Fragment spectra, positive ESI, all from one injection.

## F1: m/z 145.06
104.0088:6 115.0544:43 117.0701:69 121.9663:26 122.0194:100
No annotation. Retention 248 s.

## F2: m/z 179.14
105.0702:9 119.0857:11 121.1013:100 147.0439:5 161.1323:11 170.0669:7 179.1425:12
By mass alone: 121.1013 C9H13+, 119.0857 C9H11+. Retention 232 s.

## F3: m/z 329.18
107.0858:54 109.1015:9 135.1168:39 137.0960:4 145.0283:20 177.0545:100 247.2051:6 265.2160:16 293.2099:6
By mass alone: 135.1168 C10H15+, 109.1015 C8H13+, 107.0858 C8H11+. Retention 271 s.

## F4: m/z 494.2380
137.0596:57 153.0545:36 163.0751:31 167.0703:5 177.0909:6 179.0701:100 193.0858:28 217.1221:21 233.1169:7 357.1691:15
No confident match or formula. Retention 235 s.

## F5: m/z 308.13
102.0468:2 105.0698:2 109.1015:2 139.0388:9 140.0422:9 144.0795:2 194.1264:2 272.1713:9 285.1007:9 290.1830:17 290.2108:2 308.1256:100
By mass alone: 109.1015 C8H13+, 105.0698 C8H9+. Retention 271 s.

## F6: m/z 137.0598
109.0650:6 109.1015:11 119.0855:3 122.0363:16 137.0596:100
By mass alone: 109.0650 C7H9O+. Retention 256 s.

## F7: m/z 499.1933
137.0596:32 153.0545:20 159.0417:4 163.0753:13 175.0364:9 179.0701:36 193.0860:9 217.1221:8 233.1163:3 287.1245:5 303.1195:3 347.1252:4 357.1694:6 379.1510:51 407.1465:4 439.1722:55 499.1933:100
Unknown. Retention 245 s.

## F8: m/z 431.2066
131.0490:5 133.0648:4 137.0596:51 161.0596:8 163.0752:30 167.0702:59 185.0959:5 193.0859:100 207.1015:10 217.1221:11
No confident match or formula. Retention 264 s.

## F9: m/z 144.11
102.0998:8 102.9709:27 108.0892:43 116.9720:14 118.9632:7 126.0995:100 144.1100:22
Ion formula probably C8H15O2+. What was isolated is the M+1 isotope of that ion. Retention 136 s.

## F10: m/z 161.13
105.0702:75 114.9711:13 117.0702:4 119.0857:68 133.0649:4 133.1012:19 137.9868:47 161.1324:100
Unassigned. Retention 199 s.

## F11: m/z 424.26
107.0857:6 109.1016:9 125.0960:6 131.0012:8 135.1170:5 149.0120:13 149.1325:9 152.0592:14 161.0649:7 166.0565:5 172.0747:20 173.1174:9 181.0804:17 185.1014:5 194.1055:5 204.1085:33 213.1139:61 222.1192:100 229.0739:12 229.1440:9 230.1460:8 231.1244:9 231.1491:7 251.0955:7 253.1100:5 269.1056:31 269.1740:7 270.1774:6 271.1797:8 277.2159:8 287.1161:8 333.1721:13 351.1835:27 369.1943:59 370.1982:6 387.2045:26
By mass alone: 173.1174 C9H17O3+, 149.1325 C11H17+, 125.0960 C8H13O+, 109.1016 C8H13+, 107.0857 C8H11+. Retention 218 s.

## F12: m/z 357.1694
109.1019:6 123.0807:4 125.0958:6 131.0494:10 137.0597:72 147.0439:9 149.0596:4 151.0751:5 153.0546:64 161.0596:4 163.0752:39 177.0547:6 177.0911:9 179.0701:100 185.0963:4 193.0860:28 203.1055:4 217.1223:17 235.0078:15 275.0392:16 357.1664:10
By mass alone: 153.0546 C8H9O3+, 109.1019 C8H13+. Retention 246 s.

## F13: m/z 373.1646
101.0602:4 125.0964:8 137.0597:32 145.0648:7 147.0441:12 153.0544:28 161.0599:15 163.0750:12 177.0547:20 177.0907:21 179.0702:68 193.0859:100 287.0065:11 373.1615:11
By mass alone: 125.0964 C8H13O+. Retention 187 s.

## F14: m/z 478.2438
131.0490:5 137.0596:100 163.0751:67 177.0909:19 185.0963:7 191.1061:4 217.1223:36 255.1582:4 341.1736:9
Not annotated. Retention 264 s.

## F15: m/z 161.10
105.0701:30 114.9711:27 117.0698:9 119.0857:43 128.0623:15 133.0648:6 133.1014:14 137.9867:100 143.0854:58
Unassigned. Retention 266 s.

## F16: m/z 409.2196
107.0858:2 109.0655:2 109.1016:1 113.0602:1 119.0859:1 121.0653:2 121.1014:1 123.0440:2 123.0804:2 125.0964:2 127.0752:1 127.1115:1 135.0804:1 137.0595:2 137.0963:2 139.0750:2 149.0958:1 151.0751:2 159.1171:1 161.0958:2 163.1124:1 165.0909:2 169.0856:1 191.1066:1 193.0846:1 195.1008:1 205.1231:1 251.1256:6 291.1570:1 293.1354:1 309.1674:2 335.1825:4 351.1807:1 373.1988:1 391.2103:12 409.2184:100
By mass alone: 163.1124 C11H15O+, 159.1171 C12H15+, 137.0963 C9H13O+, 135.0804 C9H11O+, 125.0964 C8H13O+, 123.0804 C8H11O+, 123.0440 C7H7O2+, 121.1014 C9H13+, 121.0653 C8H9O+, 119.0859 C9H11+, 113.0602 C6H9O2+, 109.1016 C8H13+, 109.0655 C7H9O+, 107.0858 C8H11+. Retention 179 s.

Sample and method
Listed for the study as a whole: Homo sapiens, Felis catus
Acquired on: qExactive
Method: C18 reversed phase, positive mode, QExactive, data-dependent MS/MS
Extract: 70% methanol swab extract
Project: Fermentation Festival Samples GNPS
MassIVE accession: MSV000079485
